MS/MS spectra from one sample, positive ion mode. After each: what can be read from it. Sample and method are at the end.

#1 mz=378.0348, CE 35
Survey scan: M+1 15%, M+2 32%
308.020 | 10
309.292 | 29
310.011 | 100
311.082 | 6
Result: Reads as inorganic or metal-containing ion. A better scan would help confirm this. (p = 0.78). It comes off at 40.6 min.

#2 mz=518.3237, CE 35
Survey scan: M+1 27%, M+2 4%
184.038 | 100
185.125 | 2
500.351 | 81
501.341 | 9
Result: Tentatively the lipid LPC 18:3 (C26H48NO7P, [M+H]+). A better scan would help confirm this. (p = 0.67). It comes off at 40.7 min.

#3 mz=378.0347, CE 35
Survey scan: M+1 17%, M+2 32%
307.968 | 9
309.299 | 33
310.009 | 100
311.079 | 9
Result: Reads as inorganic or metal-containing ion. A better scan would help confirm this. (p = 0.78). It comes off at 40.7 min.

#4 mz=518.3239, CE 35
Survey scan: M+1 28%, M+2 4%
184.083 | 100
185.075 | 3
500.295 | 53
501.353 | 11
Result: Composition C26H49NO7P+; not identified further. A better scan would help confirm this. It comes off at 40.8 min.

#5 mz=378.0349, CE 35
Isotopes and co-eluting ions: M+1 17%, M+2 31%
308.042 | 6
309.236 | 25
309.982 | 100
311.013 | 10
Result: Reads as inorganic or metal-containing ion. A better scan would help confirm this. (p = 0.78). It comes off at 40.6 min.

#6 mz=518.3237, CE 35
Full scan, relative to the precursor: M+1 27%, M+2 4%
184.036 | 100 C4H11NO5P+
185.067 | 4
500.305 | 50
501.408 | 10
Result: Tentatively the lipid LPC 18:3 (C26H48NO7P, [M+H]+). A better scan would help confirm this. (p = 0.62). It comes off at 40.7 min.

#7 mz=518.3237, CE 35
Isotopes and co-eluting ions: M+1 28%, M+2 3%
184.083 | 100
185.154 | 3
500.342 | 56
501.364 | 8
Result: Composition C26H49NO7P+; not identified further. A better scan would help confirm this. Some main peaks are unassigned, so the spectrum may be mixed. It comes off at 40.6 min.

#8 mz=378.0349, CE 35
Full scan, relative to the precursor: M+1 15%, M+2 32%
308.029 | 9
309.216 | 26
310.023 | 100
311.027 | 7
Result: Reads as inorganic or metal-containing ion. A better scan would help confirm this. (p = 0.78). It comes off at 40.5 min.

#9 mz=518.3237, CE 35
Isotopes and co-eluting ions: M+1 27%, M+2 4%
184.108 | 100 C6H19NO3P+
185.118 | 2
500.361 | 80
501.306 | 9
Result: Tentatively the lipid LPC 18:3 (C26H48NO7P, [M+H]+). A better scan would help confirm this. (p = 0.59). It comes off at 40.7 min.

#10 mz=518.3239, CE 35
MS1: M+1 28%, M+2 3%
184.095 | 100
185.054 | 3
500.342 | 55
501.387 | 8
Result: Composition C26H49NO7P+; not identified further. A better scan would help confirm this. It comes off at 40.6 min.

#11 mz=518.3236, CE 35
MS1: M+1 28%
184.109 | 100 C6H19NO3P+
185.231 | 3
500.343 | 54
501.425 | 9
Result: Tentatively the lipid LPC 18:3 (C26H48NO7P, [M+H]+). A better scan would help confirm this. (p = 0.67). It comes off at 40.7 min.

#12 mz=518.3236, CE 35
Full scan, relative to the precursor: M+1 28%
184.073 | 100 C5H15NO4P+
185.044 | 5
500.325 | 56
501.329 | 13
502.357 | 1
Result: Probably LPC 18:3, C26H48NO7P, as [M+H]+. (p = 0.72). It comes off at 40.8 min.

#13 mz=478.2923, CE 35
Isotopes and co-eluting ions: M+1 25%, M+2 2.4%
337.284 | 100 C18H42O3P+ loss of C5H3NO4
338.310 | 7
460.179 | 4
Result: Best ion formula, uncertain: C23H45NO7P+. A better scan would help confirm this. (p = 0.83). It comes off at 40.7 min.

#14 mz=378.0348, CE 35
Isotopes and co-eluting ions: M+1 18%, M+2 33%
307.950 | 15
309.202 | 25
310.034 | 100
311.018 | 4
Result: Reads as inorganic or metal-containing ion. A better scan would help confirm this. (p = 0.78). It comes off at 40.7 min.

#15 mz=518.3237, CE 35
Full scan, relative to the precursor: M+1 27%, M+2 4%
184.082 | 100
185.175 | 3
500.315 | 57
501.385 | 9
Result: Best ion formula, uncertain: C26H49NO7P+. It comes off at 40.6 min.

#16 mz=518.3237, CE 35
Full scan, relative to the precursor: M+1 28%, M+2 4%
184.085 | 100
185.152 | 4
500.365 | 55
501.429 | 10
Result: Composition C26H49NO7P+; not identified further. Likely class: Glycerophospholipids. A better scan would help confirm this. (p = 0.94). It comes off at 40.6 min.

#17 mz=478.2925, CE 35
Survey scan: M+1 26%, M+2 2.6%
337.286 | 100 C18H42O3P+ loss of C5H3NO4
338.285 | 20 C17H41NO3P+ loss of C6H4O4
460.081 | 4
461.228 | 1
Result: Tentatively the lipid LPE 18:2 (C23H44NO7P, [M+H]+). A better scan would help confirm this. (p = 0.67). It comes off at 40.5 min.

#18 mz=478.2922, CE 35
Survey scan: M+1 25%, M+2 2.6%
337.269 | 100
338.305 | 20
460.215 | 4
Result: Best ion formula, uncertain: C23H45NO7P+. A better scan would help confirm this. It comes off at 40.6 min.

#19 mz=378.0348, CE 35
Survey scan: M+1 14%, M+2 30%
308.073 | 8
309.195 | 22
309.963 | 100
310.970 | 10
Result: Reads as inorganic or metal-containing ion. (p = 0.80). It comes off at 40.7 min.

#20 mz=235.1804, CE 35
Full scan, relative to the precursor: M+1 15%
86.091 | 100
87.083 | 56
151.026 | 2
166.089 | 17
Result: Best ion formula, uncertain: C14H23N2O+. Some main peaks are unassigned, so the spectrum may be mixed. It comes off at 40.5 min.

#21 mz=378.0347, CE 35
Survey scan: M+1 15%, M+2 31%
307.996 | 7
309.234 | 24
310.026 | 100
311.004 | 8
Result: Reads as inorganic or metal-containing ion. A better scan would help confirm this. (p = 0.78). It comes off at 40.7 min.

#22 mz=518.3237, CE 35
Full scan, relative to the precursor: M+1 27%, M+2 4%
184.096 | 100 C9H14NO3+
185.214 | 3
500.293 | 54
501.345 | 9
Result: Tentatively the lipid LPC 18:3 (C26H48NO7P, [M+H]+). A better scan would help confirm this. (p = 0.57). It comes off at 40.7 min.

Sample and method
Listed for the study as a whole: Jatropha curcas, blank sample
MS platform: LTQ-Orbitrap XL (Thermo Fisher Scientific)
Sample metadata: organism: Jatropha curcas; isolate: KDRI2022_SE15_JC0002; dev stage: stage 2; tissue: fruit
Title: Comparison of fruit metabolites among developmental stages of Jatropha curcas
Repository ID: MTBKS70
